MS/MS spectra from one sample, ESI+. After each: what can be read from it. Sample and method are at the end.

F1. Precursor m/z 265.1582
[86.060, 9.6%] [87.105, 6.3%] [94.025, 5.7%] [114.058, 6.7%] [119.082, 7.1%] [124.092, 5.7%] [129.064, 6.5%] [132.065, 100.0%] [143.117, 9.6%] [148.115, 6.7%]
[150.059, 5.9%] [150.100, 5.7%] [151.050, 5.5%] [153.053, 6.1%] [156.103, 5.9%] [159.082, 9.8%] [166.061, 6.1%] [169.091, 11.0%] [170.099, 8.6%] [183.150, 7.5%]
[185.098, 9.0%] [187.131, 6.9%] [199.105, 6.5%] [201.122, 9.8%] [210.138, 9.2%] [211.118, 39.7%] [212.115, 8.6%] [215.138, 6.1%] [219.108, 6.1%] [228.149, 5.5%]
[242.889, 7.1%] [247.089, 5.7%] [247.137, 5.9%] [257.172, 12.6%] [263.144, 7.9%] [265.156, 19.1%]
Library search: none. No formula scored well. Small ions: 132.065 C5H10NO3+, 86.060 C4H8NO+. tR 2.1 min.

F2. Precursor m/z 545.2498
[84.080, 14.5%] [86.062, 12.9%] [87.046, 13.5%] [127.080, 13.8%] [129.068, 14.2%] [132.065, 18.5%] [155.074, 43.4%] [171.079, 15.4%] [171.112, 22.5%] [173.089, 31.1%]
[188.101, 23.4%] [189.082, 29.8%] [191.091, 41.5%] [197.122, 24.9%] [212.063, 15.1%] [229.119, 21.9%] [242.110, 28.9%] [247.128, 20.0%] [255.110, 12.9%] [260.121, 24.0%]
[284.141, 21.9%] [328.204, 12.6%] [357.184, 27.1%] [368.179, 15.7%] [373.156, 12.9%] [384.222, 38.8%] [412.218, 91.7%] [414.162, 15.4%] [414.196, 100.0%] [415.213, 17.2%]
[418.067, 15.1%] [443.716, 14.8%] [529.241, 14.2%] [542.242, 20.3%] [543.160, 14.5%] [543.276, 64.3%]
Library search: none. No formula scored well. Small ions: 132.065 C5H10NO3+, 84.080 C5H10N+. tR 2.1 min.

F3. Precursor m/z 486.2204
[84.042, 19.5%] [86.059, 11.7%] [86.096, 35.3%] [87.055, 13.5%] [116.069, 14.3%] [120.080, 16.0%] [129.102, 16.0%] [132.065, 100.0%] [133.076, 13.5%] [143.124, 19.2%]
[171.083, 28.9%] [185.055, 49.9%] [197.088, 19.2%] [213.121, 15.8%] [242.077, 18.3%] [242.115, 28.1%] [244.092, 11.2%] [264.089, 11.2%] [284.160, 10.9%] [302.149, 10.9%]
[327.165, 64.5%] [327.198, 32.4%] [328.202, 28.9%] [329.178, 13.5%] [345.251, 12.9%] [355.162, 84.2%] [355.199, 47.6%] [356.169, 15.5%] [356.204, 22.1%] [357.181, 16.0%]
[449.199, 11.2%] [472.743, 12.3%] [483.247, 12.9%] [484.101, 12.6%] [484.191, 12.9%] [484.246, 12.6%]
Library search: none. No formula scored well. Small ions: 132.065 C5H10NO3+, 120.080 C8H10N+, 87.055 C3H7N2O+, 86.096 C5H12N+, 86.059 C4H8NO+. Possible markers: 120.080 (phenylalanine immonium), 86.096 (leucine or isoleucine immonium). tR 2.1 min.

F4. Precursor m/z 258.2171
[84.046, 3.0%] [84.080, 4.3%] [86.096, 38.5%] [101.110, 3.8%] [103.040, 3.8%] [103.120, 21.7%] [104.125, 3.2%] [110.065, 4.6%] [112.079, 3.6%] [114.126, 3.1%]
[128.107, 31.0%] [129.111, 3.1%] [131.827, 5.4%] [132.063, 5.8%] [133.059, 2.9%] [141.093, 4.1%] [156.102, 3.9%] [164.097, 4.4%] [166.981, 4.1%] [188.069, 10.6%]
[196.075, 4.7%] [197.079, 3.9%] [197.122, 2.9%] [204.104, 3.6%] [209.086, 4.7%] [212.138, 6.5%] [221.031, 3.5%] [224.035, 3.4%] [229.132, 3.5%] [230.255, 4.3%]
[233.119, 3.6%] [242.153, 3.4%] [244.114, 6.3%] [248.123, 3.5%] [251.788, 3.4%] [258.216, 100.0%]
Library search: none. No formula scored well. Small ions: 156.102 C8H14NO2+, 86.096 C5H12N+, 84.080 C5H10N+. Possible markers: 86.096 (leucine or isoleucine immonium). tR 2.1 min.

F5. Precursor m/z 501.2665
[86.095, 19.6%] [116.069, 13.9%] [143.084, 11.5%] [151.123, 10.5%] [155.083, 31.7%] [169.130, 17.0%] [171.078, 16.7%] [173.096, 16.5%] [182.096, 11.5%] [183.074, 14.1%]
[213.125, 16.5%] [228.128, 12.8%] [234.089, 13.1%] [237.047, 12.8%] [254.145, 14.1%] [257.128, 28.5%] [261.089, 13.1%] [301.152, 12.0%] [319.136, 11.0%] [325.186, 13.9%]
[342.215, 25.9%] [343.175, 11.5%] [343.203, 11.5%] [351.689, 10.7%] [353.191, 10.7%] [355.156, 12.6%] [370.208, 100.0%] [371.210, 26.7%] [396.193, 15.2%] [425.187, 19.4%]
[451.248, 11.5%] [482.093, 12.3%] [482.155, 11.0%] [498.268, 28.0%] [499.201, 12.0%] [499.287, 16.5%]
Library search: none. No formula scored well. Small ions: 151.123 C9H15N2+, 86.095 C5H12N+. Possible markers: 86.095 (leucine or isoleucine immonium). tR 2.1 min.

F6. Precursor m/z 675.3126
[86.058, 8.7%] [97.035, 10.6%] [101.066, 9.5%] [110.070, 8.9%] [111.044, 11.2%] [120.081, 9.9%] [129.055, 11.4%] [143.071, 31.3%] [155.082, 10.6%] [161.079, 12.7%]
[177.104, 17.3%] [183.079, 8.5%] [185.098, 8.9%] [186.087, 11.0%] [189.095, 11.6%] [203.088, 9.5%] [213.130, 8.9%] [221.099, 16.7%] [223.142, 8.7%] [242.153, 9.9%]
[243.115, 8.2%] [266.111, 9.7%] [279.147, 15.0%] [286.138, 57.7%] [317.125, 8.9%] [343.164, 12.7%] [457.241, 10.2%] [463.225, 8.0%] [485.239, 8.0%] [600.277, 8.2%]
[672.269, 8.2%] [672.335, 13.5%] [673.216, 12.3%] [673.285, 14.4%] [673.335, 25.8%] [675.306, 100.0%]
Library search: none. No formula scored well. Precursor loses C2H5NO2 to 600.277. Small ions: 129.055 C6H9O3+, 120.081 C8H10N+, 111.044 C6H7O2+. Possible markers: 120.081 (phenylalanine immonium). tR 2.1 min.

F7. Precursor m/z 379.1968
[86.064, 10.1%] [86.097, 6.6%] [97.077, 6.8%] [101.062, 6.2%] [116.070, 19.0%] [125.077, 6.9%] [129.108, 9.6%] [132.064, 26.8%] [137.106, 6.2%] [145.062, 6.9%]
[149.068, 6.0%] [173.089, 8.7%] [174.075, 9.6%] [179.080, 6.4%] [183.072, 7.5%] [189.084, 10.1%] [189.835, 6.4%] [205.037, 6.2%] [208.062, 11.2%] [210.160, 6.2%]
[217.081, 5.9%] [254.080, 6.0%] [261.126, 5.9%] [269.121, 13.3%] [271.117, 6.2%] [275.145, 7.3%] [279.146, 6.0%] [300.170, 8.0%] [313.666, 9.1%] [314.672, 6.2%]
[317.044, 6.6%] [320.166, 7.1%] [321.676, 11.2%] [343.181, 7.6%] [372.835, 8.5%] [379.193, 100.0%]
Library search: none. No formula scored well. Small ions: 132.064 C5H10NO3+, 116.070 C5H10NO2+, 86.097 C5H12N+. Possible markers: 86.097 (leucine or isoleucine immonium). tR 2.1 min.

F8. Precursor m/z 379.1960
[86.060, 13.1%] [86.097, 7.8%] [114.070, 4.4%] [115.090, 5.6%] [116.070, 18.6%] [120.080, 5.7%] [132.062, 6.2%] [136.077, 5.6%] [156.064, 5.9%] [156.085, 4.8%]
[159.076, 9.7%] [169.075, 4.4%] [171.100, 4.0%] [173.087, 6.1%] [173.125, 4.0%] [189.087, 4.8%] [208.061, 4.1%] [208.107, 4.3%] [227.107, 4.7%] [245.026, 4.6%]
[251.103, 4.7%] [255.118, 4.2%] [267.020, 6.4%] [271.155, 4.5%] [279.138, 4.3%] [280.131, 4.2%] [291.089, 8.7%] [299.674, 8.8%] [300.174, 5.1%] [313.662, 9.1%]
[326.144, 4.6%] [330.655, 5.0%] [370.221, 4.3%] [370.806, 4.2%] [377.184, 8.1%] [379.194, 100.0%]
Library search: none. No formula scored well. Small ions: 159.076 C6H11N2O3+, 116.070 C5H10NO2+, 86.097 C5H12N+, 86.060 C4H8NO+. Possible markers: 86.097 (leucine or isoleucine immonium). tR 2.1 min.

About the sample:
Species: Homo sapiens
Instrument: maXis impact HD
Preparation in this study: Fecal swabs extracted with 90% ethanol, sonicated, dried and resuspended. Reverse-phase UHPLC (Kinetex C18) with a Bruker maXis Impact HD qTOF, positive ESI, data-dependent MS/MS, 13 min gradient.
Material: stool (fecal swab)
Method: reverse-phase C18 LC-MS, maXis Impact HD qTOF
Extract: 90% ethanol-water
Study: American Gut Phase 1 - Metabolomics
